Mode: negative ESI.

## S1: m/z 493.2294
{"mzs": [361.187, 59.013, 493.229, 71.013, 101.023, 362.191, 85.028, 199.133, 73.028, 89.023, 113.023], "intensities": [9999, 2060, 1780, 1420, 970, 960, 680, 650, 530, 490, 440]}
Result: Losses from the precursor: C5H8O4 to 361.187. Energy setting: 27.5.

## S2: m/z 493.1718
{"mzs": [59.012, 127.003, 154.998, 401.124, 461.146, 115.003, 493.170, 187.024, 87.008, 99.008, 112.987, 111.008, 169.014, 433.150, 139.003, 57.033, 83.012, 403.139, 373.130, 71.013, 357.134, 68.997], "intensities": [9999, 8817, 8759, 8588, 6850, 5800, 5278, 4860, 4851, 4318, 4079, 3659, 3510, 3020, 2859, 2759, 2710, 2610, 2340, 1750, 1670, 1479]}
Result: Losses from the precursor: CH4O to 461.146, C2H4O2 to 433.150. Energy setting: 27.5.

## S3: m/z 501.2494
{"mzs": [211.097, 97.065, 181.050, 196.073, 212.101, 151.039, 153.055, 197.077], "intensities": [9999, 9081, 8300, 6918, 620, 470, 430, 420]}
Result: Best ion formula, uncertain: C28H37O8-. (p = 0.79). Energy setting: 27.5.
Peak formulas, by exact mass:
  m/z 211.097 C11H15O4-
  m/z 196.073 C10H12O4-•
  m/z 181.050 C9H9O4-
  m/z 151.039 C8H7O3-

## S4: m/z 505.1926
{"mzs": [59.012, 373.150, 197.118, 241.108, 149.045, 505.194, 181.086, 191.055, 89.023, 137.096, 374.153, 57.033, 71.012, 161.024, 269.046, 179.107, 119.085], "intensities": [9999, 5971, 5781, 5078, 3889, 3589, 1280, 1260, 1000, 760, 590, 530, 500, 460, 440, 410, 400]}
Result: Likely formula C22H34O13 ([M-H]-, ion C22H33O13-). (p = 0.81). Energy setting: 27.5.
Peak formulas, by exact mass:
  m/z 505.194 C22H33O13- (precursor)
  m/z 373.150 C17H25O9- (C5H8O4 lost)
  m/z 269.046 C15H9O5-
  m/z 241.108 C12H17O5-
  m/z 197.118 C11H17O3-

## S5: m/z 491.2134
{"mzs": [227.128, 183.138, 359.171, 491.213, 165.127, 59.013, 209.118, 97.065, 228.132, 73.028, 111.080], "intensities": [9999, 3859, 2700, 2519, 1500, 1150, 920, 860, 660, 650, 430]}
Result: Best ion formula, uncertain: C22H35O12-. This spectrum alone may not be enough to confirm it. (p = 0.59). Energy setting: 27.5.
Peak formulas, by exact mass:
  m/z 491.213 C22H35O12- (precursor)
  m/z 359.171 C17H27O8- (C5H8O4 lost)
  m/z 227.128 C12H19O4-
  m/z 209.118 C12H17O3-
  m/z 183.138 C11H19O2-

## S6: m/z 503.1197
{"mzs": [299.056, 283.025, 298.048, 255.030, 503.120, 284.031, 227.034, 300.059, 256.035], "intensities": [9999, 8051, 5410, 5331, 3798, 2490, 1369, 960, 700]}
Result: Tentatively Rhamnocitrin 3-(6''-acetylglucoside), COc1cc(O)c2c(=O)c(OC3OC(COC(C)=O)C(O)C(O)C3O)c(-c3ccc(O)cc3)oc2c1 or a related isomer (C24H24O12, [M-H]-). Class: Flavonoids. (p = 0.52). Energy setting: 27.5.
Chance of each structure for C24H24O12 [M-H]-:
  Rhamnocitrin 3-(6''-acetylglucoside), COc1cc(O)c2c(=O)c(OC3OC(COC(C)=O)C(O)C(O)C3O)c(-c3ccc(O)cc3)oc2c1: 5%
  COc1ccc(-c2oc3cc(O)cc(O)c3c(=O)c2OC2OC(COC(C)=O)C(O)C(O)C2O)cc1 (in silico): 5%
  COc1ccc(-c2oc3cc(OC4OC(COC(C)=O)C(O)C(O)C4O)cc(O)c3c(=O)c2O)cc1: 4%
  not listed: 86%
Peak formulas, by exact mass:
  m/z 503.120 C24H23O12- (precursor)
  m/z 299.056 C16H11O6-
  m/z 298.048 C16H10O6-•
  m/z 227.034 C13H7O4-

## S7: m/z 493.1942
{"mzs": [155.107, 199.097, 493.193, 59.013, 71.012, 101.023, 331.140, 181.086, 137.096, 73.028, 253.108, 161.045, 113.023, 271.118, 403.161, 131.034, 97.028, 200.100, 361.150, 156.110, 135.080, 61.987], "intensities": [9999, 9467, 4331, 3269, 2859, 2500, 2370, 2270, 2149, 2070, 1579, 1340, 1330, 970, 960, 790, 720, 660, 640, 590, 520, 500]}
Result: Ranked ion formulas (unconfirmed): C22H29N4O9- 0.16. Energy setting: 27.5.

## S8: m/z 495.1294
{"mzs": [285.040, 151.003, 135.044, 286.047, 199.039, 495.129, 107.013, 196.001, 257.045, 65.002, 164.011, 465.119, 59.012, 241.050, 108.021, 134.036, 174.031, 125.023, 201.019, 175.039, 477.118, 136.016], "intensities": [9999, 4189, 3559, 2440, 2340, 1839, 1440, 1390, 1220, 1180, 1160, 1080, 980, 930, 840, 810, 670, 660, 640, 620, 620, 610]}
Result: Losses from the precursor: CH2O to 465.119. Small ions: 108.021 C4H2N3O-. Energy setting: 27.5.

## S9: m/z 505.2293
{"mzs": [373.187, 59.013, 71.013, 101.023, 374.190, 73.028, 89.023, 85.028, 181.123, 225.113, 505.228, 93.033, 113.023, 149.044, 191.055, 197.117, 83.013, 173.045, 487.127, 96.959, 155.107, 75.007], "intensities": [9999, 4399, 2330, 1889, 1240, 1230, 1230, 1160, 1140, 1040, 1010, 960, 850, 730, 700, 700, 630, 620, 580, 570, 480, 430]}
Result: Losses from the precursor: C5H8O4 to 373.187, C12H20O10 to 181.123. Energy setting: 27.5.

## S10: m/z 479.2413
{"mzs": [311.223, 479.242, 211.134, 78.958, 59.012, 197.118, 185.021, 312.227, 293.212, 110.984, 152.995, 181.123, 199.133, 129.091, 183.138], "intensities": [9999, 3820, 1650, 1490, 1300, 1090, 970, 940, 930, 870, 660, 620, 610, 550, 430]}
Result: Likely formula C22H41O9P ([M-H]-, ion C22H40O9P-). (p = 0.72). Energy setting: 27.5.
Chance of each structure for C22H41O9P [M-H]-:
  CCCCCC1OC1CC1OC1CCCCCCCC(=O)OCC(O)COP(=O)(O)OC (in silico): 15%
  not listed: 85%
Peak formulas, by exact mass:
  m/z 479.242 C22H40O9P- (precursor)
  m/z 311.223 C18H31O4- (C4H9O5P lost)
  m/z 293.212 C18H29O3- (C4H11O6P lost)
  m/z 211.134 C12H19O3-
  m/z 199.133 C11H19O3-
  m/z 197.118 C11H17O3-
  m/z 185.021 C4H10O6P-
  m/z 181.123 C11H17O2-

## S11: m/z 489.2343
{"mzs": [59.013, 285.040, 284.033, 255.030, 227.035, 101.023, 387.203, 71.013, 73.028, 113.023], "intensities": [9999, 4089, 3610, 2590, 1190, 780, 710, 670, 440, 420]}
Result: Best ion formula, uncertain: C23H37O11-. This spectrum alone may not be enough to confirm it. Energy setting: 27.5.

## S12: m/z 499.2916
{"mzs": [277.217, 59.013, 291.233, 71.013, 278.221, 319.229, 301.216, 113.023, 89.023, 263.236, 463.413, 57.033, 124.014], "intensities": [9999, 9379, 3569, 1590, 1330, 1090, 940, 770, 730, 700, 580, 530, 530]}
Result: Best ion formula, uncertain: C26H43O9-. This spectrum alone may not be enough to confirm it. (p = 0.54). Energy setting: 27.5.
Peak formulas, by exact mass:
  m/z 319.229 C20H31O3- (C6H12O6 lost)
  m/z 291.233 C19H31O2-
  m/z 277.217 C18H29O2-

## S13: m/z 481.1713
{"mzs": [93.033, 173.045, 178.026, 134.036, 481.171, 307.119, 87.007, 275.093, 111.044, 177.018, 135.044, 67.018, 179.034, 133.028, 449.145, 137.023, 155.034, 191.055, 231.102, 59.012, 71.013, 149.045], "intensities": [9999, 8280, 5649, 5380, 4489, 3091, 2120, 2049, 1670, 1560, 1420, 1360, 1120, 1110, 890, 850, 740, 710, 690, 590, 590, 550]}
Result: Best ion formula, uncertain: C23H29O11-. This spectrum alone may not be enough to confirm it. Energy setting: 27.5.

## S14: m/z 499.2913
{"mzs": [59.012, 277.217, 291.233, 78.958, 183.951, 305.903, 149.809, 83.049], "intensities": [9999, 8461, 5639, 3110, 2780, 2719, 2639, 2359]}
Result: Best ion formula, uncertain: C26H43O9-. Energy setting: 27.5.

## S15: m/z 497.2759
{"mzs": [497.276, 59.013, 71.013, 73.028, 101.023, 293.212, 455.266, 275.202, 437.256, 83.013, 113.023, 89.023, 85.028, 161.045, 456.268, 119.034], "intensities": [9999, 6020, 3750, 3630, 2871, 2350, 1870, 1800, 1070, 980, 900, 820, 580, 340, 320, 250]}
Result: Losses from the precursor: C2H2O to 455.266, C2H4O2 to 437.256. Energy setting: 27.5.

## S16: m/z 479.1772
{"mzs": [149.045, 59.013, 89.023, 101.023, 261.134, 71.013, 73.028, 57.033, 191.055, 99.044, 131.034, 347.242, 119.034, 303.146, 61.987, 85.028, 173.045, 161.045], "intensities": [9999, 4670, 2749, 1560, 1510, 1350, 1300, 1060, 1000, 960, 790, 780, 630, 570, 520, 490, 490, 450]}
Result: Likely formula C20H32O13 ([M-H]-, ion C20H31O13-). Energy setting: 27.5.

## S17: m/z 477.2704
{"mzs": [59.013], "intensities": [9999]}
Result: Best ion formula, uncertain: C23H41O10-. Energy setting: 27.5.

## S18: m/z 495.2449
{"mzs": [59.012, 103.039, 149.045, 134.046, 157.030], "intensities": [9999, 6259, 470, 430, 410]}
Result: Best ion formula, uncertain: C22H39O12-. This spectrum alone may not be enough to confirm it. Energy setting: 27.5.

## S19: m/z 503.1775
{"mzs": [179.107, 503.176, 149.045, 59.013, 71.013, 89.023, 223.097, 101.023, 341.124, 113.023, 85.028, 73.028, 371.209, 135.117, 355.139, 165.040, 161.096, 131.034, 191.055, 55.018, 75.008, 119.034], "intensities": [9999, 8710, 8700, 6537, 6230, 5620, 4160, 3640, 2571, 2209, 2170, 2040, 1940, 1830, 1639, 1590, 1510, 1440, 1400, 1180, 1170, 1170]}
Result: Likely formula C22H32O13 ([M-H]-, ion C22H31O13-). Energy setting: 27.5.

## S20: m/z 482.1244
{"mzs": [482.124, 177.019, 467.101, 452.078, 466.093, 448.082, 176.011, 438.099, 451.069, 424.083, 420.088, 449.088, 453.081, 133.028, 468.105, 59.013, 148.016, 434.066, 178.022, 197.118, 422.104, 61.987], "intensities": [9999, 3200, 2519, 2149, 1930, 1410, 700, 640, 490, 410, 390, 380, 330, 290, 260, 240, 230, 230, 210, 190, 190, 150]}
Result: Likely formula C28H21NO7 ([M-H]-, ion C28H20NO7-). (p = 0.79). Energy setting: 27.5.
Chance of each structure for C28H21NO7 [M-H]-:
  COc1ccc2oc(=O)c3c(c(-c4ccc(O)c(OC)c4)c4c5cc(OC)c(O)cc5ccn43)c2c1: 19%
  COc1cccc(-c2c3c4cc(OC)c(O)cc4oc(=O)c3n3ccc4cc(O)c(OC)cc4c23)c1: 12%
  COc1cc(-c2c3c(n4ccc5cc(=O)c(OC)cc5c24)=C(O)c2cc(O)c(OC)cc2-3)ccc1O: 10%
  not listed: 59%
Peak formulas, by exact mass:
  m/z 482.124 C28H20NO7- (precursor)
  m/z 467.101 C27H17NO7-•
  m/z 466.093 C27H16NO7- (CH4 lost)
  m/z 452.078 C26H14NO7- (C2H6 lost)
  m/z 448.082 C27H14NO6- (CH6O lost)
  m/z 438.099 C26H16NO6- (C2H4O lost)
  m/z 424.083 C25H14NO6- (C3H6O lost)
  m/z 422.104 C26H16NO5- (C2H4O2 lost)
  m/z 420.088 C26H14NO5- (C2H6O2 lost)

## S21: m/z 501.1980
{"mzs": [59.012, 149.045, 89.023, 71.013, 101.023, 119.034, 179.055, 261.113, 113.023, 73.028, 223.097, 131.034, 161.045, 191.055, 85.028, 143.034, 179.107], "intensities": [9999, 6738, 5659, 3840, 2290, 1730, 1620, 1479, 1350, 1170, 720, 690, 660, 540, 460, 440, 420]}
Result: Likely formula C23H34O12 ([M-H]-, ion C23H33O12-). Energy setting: 27.5.

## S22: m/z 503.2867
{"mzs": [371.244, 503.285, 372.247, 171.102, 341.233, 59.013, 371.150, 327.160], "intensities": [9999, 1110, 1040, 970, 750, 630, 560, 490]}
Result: Likely formula C25H44O10 ([M-H]-, ion C25H43O10-). (p = 0.76). Energy setting: 27.5.
Peak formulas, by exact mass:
  m/z 503.285 C25H43O10- (precursor)
  m/z 371.244 C20H35O6- (C5H8O4 lost)
  m/z 341.233 C19H33O5- (C6H10O5 lost)
  m/z 171.102 C9H15O3-

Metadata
Study organism: Liriodendron chinense
Acquired on: Q Exactive
Project: Reference metabolome of Liriodendron chinense, several tissues, redundant spectra removed
